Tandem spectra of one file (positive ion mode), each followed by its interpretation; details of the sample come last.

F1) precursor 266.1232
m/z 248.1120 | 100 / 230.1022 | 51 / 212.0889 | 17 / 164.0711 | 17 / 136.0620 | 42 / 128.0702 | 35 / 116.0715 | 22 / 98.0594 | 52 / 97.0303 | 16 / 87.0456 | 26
Ion C10H20NO7+, likely [M+H]+ of C10H19NO7; structure open. Retention time: 0.3 min.

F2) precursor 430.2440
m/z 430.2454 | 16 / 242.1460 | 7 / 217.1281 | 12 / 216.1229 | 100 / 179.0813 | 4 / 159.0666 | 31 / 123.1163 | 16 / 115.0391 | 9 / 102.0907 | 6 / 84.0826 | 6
Likely COC(=O)CCC(=O)OCCN1C(C)(C)CC(OC(=O)CCC(=O)OC)CC1(C)C (C21H35NO8, [M+H]+). Retention time: 3.9 min.
Assigned peaks: 102.0907 = C5H12NO+ | 115.0391 = C5H7O3+ | 123.1163 = C9H15+ | 216.1229 = C10H18NO4+ | 430.2454 = C21H36NO8+ (precursor)
Structure candidates for C21H35NO8 [M+H]+, most likely first: COC(=O)CCC(=O)OCCN1C(C)(C)CC(OC(=O)CCC(=O)OC)CC1(C)C 77% | none of these 23%

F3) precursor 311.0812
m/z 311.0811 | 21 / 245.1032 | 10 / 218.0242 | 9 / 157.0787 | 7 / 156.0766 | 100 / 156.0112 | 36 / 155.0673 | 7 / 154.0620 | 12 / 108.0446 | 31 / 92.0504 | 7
Likely Sulfadimethoxine, COc1cc(NS(=O)(=O)c2ccc(N)cc2)nc(OC)n1 (C12H14N4O4S, [M+H]+). Retention time: 4.3 min.
Assigned peaks: 92.0504 = C6H6N+ | 108.0446 = C6H6NO+ | 154.0620 = C6H8N3O2+ | 156.0112 = C6H6NO2S+ | 156.0766 = C6H10N3O2+ | 218.0242 = C6H8N3O4S+ loss of C6H7N | 245.1032 = C12H13N4O2+ loss of H2O2S | 311.0811 = C12H15N4O4S+ (precursor)
Structure candidates for C12H14N4O4S [M+H]+, most likely first: Sulfadimethoxine, COc1cc(NS(=O)(=O)c2ccc(N)cc2)nc(OC)n1 79% | sulphamoprine, COc1cc(OC)nc(NS(=O)(=O)c2ccc(N)cc2)n1 9% | Sulfadoxine, COc1ncnc(NS(=O)(=O)c2ccc(N)cc2)c1OC 5% | none of these 7%

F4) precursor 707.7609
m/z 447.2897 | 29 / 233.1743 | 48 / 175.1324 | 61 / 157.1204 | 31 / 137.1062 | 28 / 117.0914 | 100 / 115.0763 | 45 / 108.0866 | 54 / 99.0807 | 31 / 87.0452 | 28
Small ions: 117.0914 C6H13O2+, 99.0807 C6H11O+. Retention time: 10.7 min.

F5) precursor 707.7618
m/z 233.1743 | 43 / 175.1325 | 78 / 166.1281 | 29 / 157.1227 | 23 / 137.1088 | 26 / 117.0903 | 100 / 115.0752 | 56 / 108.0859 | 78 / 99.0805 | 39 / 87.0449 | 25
Small ions: 157.1227 C9H17O2+, 99.0805 C6H11O+, 87.0449 C4H7O2+. Retention time: 10.8 min.

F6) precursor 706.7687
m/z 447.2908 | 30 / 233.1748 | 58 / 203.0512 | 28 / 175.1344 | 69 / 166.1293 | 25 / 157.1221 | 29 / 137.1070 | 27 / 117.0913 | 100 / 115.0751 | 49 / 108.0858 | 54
Small ions: 137.1070 C8H13N2+, 117.0913 C6H13O2+. Retention time: 10.8 min.

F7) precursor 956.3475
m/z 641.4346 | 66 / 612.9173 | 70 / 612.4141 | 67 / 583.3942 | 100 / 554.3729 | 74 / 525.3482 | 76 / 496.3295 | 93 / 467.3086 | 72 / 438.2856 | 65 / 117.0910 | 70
No confident match or formula. Retention time: 11.1 min.

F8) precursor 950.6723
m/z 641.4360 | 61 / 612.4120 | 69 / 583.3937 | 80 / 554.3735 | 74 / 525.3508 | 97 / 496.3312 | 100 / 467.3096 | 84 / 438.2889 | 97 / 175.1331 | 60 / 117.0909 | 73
Unassigned. Retention time: 11.2 min.

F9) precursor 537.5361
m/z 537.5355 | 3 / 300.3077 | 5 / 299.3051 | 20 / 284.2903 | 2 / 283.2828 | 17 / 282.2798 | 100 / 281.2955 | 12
Tentatively N-[2-(hexadecanoylamino)ethyl]hexadecanamide, CCCCCCCCCCCCCCCC(=O)NCCNC(=O)CCCCCCCCCCCCCCC or a related isomer (C34H68N2O2, [M+H]+). Likely class: Fatty Acyls. Retention time: 11.9 min.
Assigned peaks: 281.2955 = C18H37N2+ | 282.2798 = C18H36NO+ | 299.3051 = C18H39N2O+ | 537.5355 = C34H69N2O2+ (precursor)
Structure candidates for C34H68N2O2 [M+H]+, most likely first: N-[2-(hexadecanoylamino)ethyl]hexadecanamide, CCCCCCCCCCCCCCCC(=O)NCCNC(=O)CCCCCCCCCCCCCCC 68% | none of these 32%

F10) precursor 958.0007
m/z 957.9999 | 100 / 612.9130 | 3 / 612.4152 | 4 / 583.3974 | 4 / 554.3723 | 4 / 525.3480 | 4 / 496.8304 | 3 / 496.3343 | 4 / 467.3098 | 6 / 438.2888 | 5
Unassigned. Retention time: 12.1 min.

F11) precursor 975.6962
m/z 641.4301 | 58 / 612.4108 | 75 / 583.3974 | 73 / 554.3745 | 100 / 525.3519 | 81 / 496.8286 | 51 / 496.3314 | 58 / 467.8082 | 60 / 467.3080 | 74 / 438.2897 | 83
Not annotated. Retention time: 12.4 min.

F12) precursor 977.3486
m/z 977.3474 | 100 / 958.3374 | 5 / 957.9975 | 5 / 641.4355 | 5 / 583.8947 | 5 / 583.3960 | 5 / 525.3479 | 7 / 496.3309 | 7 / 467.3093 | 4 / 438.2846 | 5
No confident match or formula. Retention time: 12.4 min.

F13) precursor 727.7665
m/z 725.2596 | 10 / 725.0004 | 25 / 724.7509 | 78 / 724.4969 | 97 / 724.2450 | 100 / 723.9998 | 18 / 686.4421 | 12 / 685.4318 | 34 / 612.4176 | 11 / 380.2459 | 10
No confident match or formula. Retention time: 13.0 min.

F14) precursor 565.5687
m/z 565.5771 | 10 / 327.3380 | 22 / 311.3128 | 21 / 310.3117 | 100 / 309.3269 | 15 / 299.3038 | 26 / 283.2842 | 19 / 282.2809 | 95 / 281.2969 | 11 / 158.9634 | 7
Tentatively N-[2-(hexadecanoylamino)ethyl]octadecanamide, CCCCCCCCCCCCCCCCCC(=O)NCCNC(=O)CCCCCCCCCCCCCCC or a related isomer (C36H72N2O2, [M+H]+). Retention time: 13.1 min.

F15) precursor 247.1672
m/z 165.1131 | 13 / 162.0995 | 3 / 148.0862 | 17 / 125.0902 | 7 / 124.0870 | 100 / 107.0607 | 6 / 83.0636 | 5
Ion formula probably C12H19N6+. Retention time: 13.2 min.
Assigned peaks: 107.0607 = C6H7N2+ | 124.0870 = C6H10N3+ | 148.0862 = C8H10N3+ loss of C4H9N3 | 165.1131 = C8H13N4+ loss of C4H6N2

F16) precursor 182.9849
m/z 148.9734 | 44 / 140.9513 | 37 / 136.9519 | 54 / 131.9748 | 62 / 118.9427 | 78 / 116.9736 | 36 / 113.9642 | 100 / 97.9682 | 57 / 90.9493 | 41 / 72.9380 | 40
Likely inorganic or metal-containing ion. Retention time: 13.4 min.

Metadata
Source given for the study: food metagenome
Mass spectrometer: maXis
Setting: liquid
Method: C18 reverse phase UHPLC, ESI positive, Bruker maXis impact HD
Material: beverage
Extract: ethanol-water (9:1)
Food category: beverage_nonalcoholic
Study: GFOP - Food - Beverage - Data set 1
